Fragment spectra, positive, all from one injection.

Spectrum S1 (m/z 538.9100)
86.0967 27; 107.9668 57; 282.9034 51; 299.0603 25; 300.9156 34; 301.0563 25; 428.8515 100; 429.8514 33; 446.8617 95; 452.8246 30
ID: Reads as inorganic or metal-containing ion. Retention time: 8.9 min.

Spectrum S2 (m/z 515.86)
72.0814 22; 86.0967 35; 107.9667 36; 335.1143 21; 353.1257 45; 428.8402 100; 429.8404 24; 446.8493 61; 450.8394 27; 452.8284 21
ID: Reads as inorganic or metal-containing ion. Retention time: 9.0 min.

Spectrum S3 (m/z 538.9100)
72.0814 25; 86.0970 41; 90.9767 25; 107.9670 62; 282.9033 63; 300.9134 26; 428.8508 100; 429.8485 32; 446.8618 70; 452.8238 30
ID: Reads as inorganic or metal-containing ion. Retention time: 9.2 min.

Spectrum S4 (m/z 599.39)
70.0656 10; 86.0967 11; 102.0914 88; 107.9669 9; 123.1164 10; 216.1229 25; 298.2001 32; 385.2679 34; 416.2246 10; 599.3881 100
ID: By mass alone: 123.1164 C9H15+, 86.0967 C5H12N+, 70.0656 C4H8N+. Retention time: 8.9 min.

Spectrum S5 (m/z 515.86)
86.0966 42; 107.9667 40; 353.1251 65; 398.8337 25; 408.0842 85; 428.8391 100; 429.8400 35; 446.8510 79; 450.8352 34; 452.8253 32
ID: Reads as inorganic or metal-containing ion. Retention time: 8.6 min.

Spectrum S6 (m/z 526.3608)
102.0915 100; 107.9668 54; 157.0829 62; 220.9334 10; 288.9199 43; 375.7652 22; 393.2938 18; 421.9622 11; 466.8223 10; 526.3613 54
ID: By mass alone: 102.0915 C5H12NO+. Retention time: 8.6 min.

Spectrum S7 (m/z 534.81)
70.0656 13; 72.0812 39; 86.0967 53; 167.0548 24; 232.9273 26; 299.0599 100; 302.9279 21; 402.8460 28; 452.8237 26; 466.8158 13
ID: Reads as inorganic or metal-containing ion. Retention time: 9.0 min.

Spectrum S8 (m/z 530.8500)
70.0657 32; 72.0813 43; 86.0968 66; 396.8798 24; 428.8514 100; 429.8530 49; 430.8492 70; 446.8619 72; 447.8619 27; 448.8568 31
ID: Reads as inorganic or metal-containing ion. Retention time: 9.2 min.

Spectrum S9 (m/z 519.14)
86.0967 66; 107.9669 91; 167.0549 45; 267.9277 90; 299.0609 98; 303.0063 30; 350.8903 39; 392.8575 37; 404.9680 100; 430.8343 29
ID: By mass alone: 86.0967 C5H12N+. Often a marker: 86.0967 (leucine or isoleucine immonium); isomers are possible. Retention time: 9.0 min.

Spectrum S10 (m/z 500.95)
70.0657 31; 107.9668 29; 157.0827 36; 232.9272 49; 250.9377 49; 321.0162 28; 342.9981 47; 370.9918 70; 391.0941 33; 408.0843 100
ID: By mass alone: 70.0657 C4H8N+. Often a marker: 70.0657 (proline immonium); isomers are possible. Retention time: 8.6 min.

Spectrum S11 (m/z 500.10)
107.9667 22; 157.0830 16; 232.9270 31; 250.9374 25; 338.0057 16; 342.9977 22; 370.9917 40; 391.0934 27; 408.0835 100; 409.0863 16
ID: Unassigned. Retention time: 8.6 min.

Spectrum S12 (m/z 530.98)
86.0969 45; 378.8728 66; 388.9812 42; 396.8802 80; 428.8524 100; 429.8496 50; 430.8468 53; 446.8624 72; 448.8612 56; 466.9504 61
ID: Reads as inorganic or metal-containing ion. Retention time: 8.7 min.

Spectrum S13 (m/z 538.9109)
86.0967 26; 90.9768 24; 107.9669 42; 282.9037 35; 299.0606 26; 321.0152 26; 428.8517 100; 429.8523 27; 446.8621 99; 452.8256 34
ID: Reads as inorganic or metal-containing ion. Retention time: 8.6 min.

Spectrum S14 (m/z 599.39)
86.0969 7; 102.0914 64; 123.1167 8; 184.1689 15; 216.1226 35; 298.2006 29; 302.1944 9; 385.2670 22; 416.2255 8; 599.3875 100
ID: By mass alone: 123.1167 C9H15+, 102.0914 C5H12NO+, 86.0969 C5H12N+. Retention time: 8.7 min.

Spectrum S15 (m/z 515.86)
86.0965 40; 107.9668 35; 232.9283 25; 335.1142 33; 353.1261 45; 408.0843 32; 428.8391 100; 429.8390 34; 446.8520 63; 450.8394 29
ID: Reads as inorganic or metal-containing ion. Retention time: 8.8 min.

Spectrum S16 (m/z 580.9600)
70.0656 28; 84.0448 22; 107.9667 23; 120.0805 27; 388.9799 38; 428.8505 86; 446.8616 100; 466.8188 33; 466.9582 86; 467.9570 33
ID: Reads as inorganic or metal-containing ion. Retention time: 8.7 min.

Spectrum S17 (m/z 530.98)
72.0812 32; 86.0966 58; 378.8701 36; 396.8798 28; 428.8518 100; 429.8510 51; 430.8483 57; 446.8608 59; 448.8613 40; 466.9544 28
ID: Reads as inorganic or metal-containing ion. Retention time: 8.9 min.

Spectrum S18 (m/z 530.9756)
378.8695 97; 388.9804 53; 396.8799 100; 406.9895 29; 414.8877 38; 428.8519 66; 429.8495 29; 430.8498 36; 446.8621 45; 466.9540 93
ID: Reads as inorganic or metal-containing ion. Retention time: 8.6 min.

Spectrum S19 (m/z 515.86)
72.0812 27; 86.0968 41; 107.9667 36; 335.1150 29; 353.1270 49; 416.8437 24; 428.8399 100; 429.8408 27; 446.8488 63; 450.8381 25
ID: Reads as inorganic or metal-containing ion. Retention time: 9.2 min.

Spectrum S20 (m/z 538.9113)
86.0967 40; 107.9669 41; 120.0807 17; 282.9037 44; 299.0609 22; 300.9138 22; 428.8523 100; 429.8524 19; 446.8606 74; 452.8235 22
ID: Reads as inorganic or metal-containing ion. Retention time: 9.0 min.

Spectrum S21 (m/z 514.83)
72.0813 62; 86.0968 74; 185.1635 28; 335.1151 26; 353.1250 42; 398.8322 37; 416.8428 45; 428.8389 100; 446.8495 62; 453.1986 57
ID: Reads as inorganic or metal-containing ion. Retention time: 9.3 min.

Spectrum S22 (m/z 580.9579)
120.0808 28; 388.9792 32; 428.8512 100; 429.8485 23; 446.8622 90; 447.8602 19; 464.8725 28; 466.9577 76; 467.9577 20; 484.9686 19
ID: Reads as inorganic or metal-containing ion. Retention time: 8.6 min.

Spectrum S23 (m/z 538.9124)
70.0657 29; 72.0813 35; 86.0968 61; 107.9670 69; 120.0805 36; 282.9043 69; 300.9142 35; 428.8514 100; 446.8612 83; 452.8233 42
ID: Reads as inorganic or metal-containing ion. Retention time: 9.3 min.

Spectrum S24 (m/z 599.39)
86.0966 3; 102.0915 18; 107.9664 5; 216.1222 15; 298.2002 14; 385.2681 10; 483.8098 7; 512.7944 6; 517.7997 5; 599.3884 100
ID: By mass alone: 102.0915 C5H12NO+, 86.0966 C5H12N+. Often a marker: 86.0966 (leucine or isoleucine immonium); isomers are possible. Retention time: 8.6 min.

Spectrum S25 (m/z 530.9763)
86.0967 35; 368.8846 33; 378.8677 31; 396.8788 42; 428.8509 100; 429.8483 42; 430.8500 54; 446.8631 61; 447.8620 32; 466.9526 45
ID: Reads as inorganic or metal-containing ion. Retention time: 8.8 min.

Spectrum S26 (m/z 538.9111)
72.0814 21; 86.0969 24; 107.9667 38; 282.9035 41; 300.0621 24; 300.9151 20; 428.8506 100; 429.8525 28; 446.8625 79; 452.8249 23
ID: Reads as inorganic or metal-containing ion. Retention time: 8.8 min.

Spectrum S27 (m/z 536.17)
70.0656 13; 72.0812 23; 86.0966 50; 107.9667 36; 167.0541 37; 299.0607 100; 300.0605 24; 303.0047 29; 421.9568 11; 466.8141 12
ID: By mass alone: 86.0966 C5H12N+, 72.0812 C4H10N+, 70.0656 C4H8N+. Often a marker: 86.0966 (leucine or isoleucine immonium); isomers are possible. Retention time: 9.0 min.

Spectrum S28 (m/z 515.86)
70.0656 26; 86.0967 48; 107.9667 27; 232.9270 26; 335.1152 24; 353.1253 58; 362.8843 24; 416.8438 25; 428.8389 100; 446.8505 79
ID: Reads as inorganic or metal-containing ion. Retention time: 9.1 min.

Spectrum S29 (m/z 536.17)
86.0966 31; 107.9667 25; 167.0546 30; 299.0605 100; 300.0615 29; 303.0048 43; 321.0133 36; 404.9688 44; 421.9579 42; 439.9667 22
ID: By mass alone: 86.0966 C5H12N+. Often a marker: 86.0966 (leucine or isoleucine immonium); isomers are possible. Retention time: 8.6 min.

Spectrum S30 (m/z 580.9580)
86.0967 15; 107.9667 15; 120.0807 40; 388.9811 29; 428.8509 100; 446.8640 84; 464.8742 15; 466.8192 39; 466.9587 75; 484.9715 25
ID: Reads as inorganic or metal-containing ion. Retention time: 8.8 min.

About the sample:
Species: Nostoc punctiforme
Instrument: Q Exactive
Preparation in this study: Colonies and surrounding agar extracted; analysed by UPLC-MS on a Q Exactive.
Sample metadata: strain: ATCC 29133 (PCC 73102); genotype: pks2 knockout; extract: colony and surrounding agar
Dataset: Nostoc punctiforme ATCC 29133
Accession: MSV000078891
